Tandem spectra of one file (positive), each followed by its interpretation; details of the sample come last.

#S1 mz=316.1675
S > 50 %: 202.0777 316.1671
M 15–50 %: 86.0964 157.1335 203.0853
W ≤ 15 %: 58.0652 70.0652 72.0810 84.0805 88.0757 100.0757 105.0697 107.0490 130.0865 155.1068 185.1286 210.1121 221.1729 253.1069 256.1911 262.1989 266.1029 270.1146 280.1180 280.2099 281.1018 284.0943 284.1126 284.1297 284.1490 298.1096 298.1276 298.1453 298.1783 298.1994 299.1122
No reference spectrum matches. No formula scored well. Low-mass fragments fit 157.1335 C8H17N2O+, 100.0757 C5H10NO+, 86.0964 C5H12N+, 70.0652 C4H8N+. Commonly read as 86.0964 (leucine or isoleucine immonium), though other structures fit. tR 3.8 min.

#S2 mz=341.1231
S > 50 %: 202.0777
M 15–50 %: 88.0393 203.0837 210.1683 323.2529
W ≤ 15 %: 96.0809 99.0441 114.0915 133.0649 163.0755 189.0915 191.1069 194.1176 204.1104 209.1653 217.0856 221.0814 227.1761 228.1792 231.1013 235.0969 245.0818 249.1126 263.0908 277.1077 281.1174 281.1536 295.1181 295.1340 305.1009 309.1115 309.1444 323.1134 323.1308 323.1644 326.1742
Tentative composition C16H21O8+. A better scan would help confirm this. tR 3.8 min.

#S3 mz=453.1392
S > 50 %: 202.0777 453.1398 [C21H25O11+ (precursor)]
M 15–50 %: 203.0847 435.1296 [C21H23O10+ loss of H2O] 435.1742
W ≤ 15 %: 86.0964 217.0856 [C13H13O3+] 255.1014 [C16H15O3+ loss of C5H10O8] 257.1187 267.1010 [C17H15O3+ loss of C4H10O8] 269.0808 [C16H13O4+ loss of C5H12O7] 283.1333 [C18H19O3+ loss of C3H6O8] 287.1279 [C17H19O4+ loss of C4H6O7] 291.1231 [C16H19O5+ loss of C5H6O6] 297.1114 [C18H17O4+ loss of C3H8O7] 315.0855 [C17H15O6+ loss of C4H10O5] 329.1026 [C18H17O6+ loss of C3H8O5] 329.1388 [C19H21O5+ loss of C2H4O6] 341.1028 [C19H17O6+ loss of C2H8O5] 343.1177 [C19H19O6+ loss of C2H6O5] 357.0963 [C19H17O7+ loss of C2H8O4] 357.1339 [C20H21O6+ loss of CH4O5] 361.1290 [C19H21O7+ loss of C2H4O4] 371.1130 [C20H19O7+ loss of CH6O4] 371.1489 375.1086 389.1249 389.1609 393.1214 393.1644 403.1056 407.1378 417.1193 417.1568 421.1213 421.1595
Tentative composition C21H25O11+. tR 3.9 min.

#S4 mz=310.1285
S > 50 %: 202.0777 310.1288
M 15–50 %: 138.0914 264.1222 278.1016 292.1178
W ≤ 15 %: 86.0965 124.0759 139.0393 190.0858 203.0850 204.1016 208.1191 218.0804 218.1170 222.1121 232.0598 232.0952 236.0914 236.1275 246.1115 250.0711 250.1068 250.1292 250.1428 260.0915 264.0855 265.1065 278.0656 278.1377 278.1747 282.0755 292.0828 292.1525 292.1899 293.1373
Likely formula C15H19NO6 ([M+H]+, ion C15H20NO6+). tR 3.8 min.

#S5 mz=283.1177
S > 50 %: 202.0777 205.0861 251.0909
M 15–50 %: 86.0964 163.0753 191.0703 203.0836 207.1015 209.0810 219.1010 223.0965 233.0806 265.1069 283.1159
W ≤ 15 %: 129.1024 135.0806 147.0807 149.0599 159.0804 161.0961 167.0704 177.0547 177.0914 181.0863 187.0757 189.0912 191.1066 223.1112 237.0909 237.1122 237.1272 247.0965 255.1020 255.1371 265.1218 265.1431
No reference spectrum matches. No formula scored well. Neutral losses: H2O to 265.1069, CH4O to 251.0909, C2H4O2 to 223.0965, CH2O2 + H2O to 219.1010. Low-mass fragments fit 167.0704 C9H11O3+, 135.0806 C9H11O+, 129.1024 C6H13N2O+, 86.0964 C5H12N+. Commonly read as 86.0964 (leucine or isoleucine immonium), though other structures fit. tR 3.9 min.

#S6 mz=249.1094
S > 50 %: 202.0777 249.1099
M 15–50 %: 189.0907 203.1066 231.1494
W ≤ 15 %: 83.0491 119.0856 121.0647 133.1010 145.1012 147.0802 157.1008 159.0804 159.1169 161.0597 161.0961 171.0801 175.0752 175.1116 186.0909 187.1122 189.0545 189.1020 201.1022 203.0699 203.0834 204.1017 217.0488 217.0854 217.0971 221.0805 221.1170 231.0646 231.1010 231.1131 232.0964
Tentative composition C12H18NaO4+. This ion alone may not settle the call. tR 3.7 min.

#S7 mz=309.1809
S > 50 %: 86.0964 [C5H12N+] 120.0808 [C8H10N+ loss of C8H15NO4] 180.1019 [C10H14NO2+ loss of C6H11NO2] 196.0969 [C10H14NO3+ loss of C6H11NO] 202.0777 309.1825 [C16H25N2O4+ (precursor)]
M 15–50 %: 84.0444 [C4H6NO+] 179.0704 [C10H11O3+ loss of C6H14N2O] 277.1185 292.1172
W ≤ 15 %: 121.0649 [C8H9O+ loss of C8H16N2O3] 124.0754 [C7H10NO+ loss of C9H15NO3] 130.0500 [C5H8NO3+ loss of C11H17NO] 136.0756 [C8H10NO+ loss of C8H15NO3] 163.0752 [C10H11O2+ loss of C6H14N2O2] 175.0756 [C11H11O2+ loss of C5H14N2O2] 189.0913 [C12H13O2+ loss of C4H12N2O2] 192.1019 [C11H14NO2+ loss of C5H11NO2] 203.0701 203.0837 203.1062 [C13H15O2+ loss of C3H10N2O2] 217.0857 [C13H13O3+ loss of C3H12N2O] 217.1223 [C14H17O2+ loss of C2H8N2O2] 231.0654 231.1008 [C14H15O3+ loss of C2H10N2O] 245.1167 [C15H17O3+ loss of CH8N2O] 249.0754 249.1120 [C14H17O4+ loss of C2H8N2] 249.1241 [C13H17N2O3+ loss of C3H8O] 263.0899 263.1266 273.0872 273.1106 291.0862 291.1225 291.1370
Likely formula C16H24N2O4 ([M+H]+, ion C16H25N2O4+). tR 3.8 min.

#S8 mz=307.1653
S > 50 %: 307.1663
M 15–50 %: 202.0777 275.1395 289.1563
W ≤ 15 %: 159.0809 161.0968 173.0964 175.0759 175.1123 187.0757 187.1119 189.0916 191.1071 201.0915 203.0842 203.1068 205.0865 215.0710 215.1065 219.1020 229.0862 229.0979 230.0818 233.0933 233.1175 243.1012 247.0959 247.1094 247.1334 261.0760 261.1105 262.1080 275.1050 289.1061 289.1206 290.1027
Probably not a sample metabolite as such: calcium adduct ion, CaC10H27N4O4+. tR 3.7 min.

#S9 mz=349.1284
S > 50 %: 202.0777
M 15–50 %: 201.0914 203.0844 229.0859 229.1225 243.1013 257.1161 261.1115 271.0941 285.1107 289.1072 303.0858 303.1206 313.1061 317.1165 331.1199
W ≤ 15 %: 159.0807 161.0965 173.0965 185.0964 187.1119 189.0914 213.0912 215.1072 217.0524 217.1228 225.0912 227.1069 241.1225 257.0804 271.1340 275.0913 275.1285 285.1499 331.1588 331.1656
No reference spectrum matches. No formula scored well. Neutral losses: 2 H2O to 313.1061, C2H6O to 303.0858, C2H4O2 to 289.1072, C2H2O3 to 275.1285. tR 3.8 min.

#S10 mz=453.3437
S > 50 %: 202.0777 453.3434 [C24H45N4O4+ (precursor)]
M 15–50 %: 322.2490 [C18H32N3O2+ loss of C6H13NO2] 435.3333 [C24H43N4O3+ loss of H2O]
W ≤ 15 %: 86.0964 [C5H12N+] 114.0915 [C6H12NO+] 203.0828 209.1648 [C12H21N2O+] 215.1066 [C14H15O2+] 226.1914 [C12H24N3O+] 228.1593 [C12H22NO3+] 241.0852 [C15H13O3+] 255.1016 269.1180 283.0952 287.0910 301.1061 329.1011 340.2591 [C18H34N3O3+ loss of C6H11NO] 357.0970 361.1314 375.1067 389.1246 393.1205 403.1064 403.1441 407.1361 407.1734 417.1194 417.1571 421.1223 421.1605 435.0915 435.1273 435.1761 435.2118
Likely formula C24H44N4O4 ([M+H]+, ion C24H45N4O4+). tR 3.8 min.
Possible structures for C24H44N4O4 [M+H]+ (probability): 0.16 O=C1CCCCCNC(=O)CCCCCNC(=O)CCCCCNC(=O)CCCCCN1; 0.84 other

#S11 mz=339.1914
S > 50 %: 339.1918 [C17H27N2O5+ (precursor)]
M 15–50 %: 324.1682 [C16H24N2O5+•]
W ≤ 15 %: 177.0915 202.0777 203.0841 205.0862 215.1068 229.1227 233.0809 247.0951 251.1391 [C13H19N2O3+ loss of C4H8O2] 257.1177 261.0743 261.1119 264.1470 265.1548 [C14H21N2O3+ loss of C3H6O2] 275.0917 275.1269 279.0867 279.1349 293.0988 293.1503 303.1231 307.1304 309.1448 [C15H21N2O5+ loss of C2H6] 321.0971 321.1454 322.1281
Tentative composition C17H27N2O5+. A better scan would help confirm this. tR 3.7 min.

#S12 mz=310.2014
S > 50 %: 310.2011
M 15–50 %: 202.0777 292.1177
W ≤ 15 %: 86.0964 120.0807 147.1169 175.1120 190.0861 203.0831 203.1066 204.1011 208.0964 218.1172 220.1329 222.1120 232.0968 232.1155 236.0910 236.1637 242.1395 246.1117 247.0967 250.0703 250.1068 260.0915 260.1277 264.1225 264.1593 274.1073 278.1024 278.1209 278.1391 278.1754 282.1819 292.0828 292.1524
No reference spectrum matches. No formula scored well. Low-mass fragments fit 147.1169 C11H15+, 120.0807 C8H10N+, 86.0964 C5H12N+. tR 3.8 min.

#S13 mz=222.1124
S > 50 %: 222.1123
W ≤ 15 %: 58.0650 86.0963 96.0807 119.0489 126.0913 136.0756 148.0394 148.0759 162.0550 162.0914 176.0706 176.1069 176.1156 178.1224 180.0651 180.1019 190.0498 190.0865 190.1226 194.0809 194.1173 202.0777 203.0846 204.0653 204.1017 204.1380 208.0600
Likely formula C12H15NO3 ([M+H]+, ion C12H16NO3+). tR 3.9 min.

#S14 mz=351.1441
S > 50 %: 202.0777
M 15–50 %: 203.0843 231.1016 [C14H15O3+ loss of C4H8O4] 245.1167 [C15H17O3+ loss of C3H6O4] 259.0951 273.1108 287.1270 [C17H19O4+ loss of CH2O2 + H2O] 291.0839 305.1014 [C16H17O6+ loss of C2H6O] 305.1390 [C17H21O5+ loss of CH2O2] 315.1222 [C18H19O5+ loss of 2 H2O] 319.1307 333.0974 333.1350 334.1287
W ≤ 15 %: 124.0758 157.1013 [C12H13+ loss of C6H10O7] 159.0806 [C11H11O+ loss of C7H12O6] 185.0963 [C13H13O+ loss of C5H10O6] 189.0909 [C12H13O2+ loss of C6H10O5] 196.0972 201.0914 [C13H13O2+ loss of C5H10O5] 203.1070 [C13H15O2+ loss of C5H8O5] 213.0912 [C14H13O2+ loss of C4H10O5] 215.1072 [C14H15O2+ loss of C4H8O5] 217.0857 [C13H13O3+ loss of C5H10O4] 217.1228 [C14H17O2+ loss of C4H6O5] 227.1067 [C15H15O2+ loss of C3H8O5] 241.0862 [C15H13O3+ loss of C3H10O4] 241.1225 [C16H17O2+ loss of C2H6O5] 245.0807 [C14H13O4+ loss of C4H10O3] 273.0752 [C15H13O5+ loss of C3H10O2] 277.1069 [C15H17O5+ loss of C3H6O2] 287.0920 [C16H15O5+ loss of C2H8O2] 291.1350 319.0919
Tentative composition C18H23O7+. This ion alone may not settle the call. tR 3.8 min.

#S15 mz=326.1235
S > 50 %: 202.0777 308.1129 [C15H18NO6+ loss of H2O] 326.1235 [C15H20NO7+ (precursor)]
M 15–50 %: 220.0961 [C12H14NO3+ loss of C3H6O4] 248.0912 [C13H14NO4+ loss of C2H6O3] 266.1025 [C13H16NO5+ loss of C2H4O2] 276.0865 [C14H14NO5+ loss of CH6O2] 280.1175 [C14H18NO5+ loss of CH2O2] 294.0977 [C14H16NO6+ loss of CH4O] 294.1316 308.1481
W ≤ 15 %: 88.0394 [C3H6NO2+] 120.0809 [C8H10N+] 124.0759 [C7H10NO+] 178.0863 [C10H12NO2+ loss of C5H8O5] 196.0605 [C9H10NO4+ loss of C6H10O3] 196.0966 [C10H14NO3+ loss of C5H6O4] 203.0827 206.0813 [C11H12NO3+ loss of C4H8O4] 214.0716 [C9H12NO5+ loss of C6H8O2] 232.0974 [C13H14NO3+ loss of C2H6O4] 236.1282 [C13H18NO3+ loss of C2H2O4] 248.1277 [C14H18NO3+ loss of CH2O4] 252.0870 [C12H14NO5+ loss of C3H6O2] 252.1232 [C13H18NO4+ loss of C2H2O3] 262.0717 [C13H12NO5+ loss of C2H8O2] 262.1082 [C14H16NO4+ loss of CH2O2 + H2O] 264.1230 [C14H18NO4+ loss of CH2O3] 264.1597 266.1388 276.1232 280.1552 284.1137 [C13H18NO6+ loss of C2H2O] 290.1039 290.1397 308.1865
Tentative composition C15H20NO7+. tR 3.9 min.

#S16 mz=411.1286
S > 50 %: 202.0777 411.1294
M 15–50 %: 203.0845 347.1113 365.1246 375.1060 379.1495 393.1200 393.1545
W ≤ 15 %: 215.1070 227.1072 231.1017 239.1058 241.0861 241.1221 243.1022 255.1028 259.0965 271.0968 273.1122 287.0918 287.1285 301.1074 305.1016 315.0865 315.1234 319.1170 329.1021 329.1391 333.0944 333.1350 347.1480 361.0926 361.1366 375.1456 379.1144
Tentative composition C19H23O10+. tR 3.8 min.

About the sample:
Listed for the study as a whole: Synechococcus, environmental samples
Acquired on: Orbitrap Exploris 480
Preparation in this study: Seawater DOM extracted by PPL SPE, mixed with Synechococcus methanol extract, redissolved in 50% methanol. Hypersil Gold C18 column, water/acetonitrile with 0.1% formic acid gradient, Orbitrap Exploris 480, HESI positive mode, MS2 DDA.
This injection: material: DOM extract with low algal extract (5 ug); method: Pos mode, MS2, Orbitrap Exploris 480, C18
Data set: DOM Interlab Ring Trial LCMS - Lab 26
MassIVE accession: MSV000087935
